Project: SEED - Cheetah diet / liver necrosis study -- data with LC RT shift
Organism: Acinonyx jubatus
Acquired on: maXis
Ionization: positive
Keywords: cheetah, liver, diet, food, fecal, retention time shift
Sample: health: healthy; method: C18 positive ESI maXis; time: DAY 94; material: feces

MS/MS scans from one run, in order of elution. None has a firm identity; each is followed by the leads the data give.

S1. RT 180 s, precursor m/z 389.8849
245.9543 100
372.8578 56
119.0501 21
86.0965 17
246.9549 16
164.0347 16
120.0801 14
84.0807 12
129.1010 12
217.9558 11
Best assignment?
Mass differences fit NH3 to 372.8578. Small ions: 86.0965 C5H12N+, 84.0807 C5H10N+. Commonly read as 86.0965 (leucine or isoleucine immonium), though other structures fit. No formula scored well. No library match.

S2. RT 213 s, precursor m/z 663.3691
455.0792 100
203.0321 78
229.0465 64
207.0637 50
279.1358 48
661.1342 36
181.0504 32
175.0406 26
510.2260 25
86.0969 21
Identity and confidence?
Likely formula C32H50N6O9 ([M+H]+, ion C32H51N6O9+). Likely class: Polypeptides. A better scan would help confirm this. Confidence 0.84.
Annotated peaks: 207.0637 C7H7N6O2+ | 86.0969 C5H12N+

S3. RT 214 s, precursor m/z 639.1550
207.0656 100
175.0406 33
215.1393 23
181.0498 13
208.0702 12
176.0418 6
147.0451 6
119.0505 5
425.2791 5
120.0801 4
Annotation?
Likely formula C28H30O17 ([M+H]+, ion C28H31O17+). A better scan would help confirm this. Confidence 0.75.
Annotated peaks: 207.0656 C11H11O4+ | 181.0498 C9H9O4+ | 147.0451 C9H7O2+

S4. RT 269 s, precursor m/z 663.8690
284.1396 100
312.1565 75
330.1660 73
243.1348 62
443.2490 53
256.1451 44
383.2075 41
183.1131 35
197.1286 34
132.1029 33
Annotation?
Small ions: 132.1029 C6H14NO2+. No formula scored well. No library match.
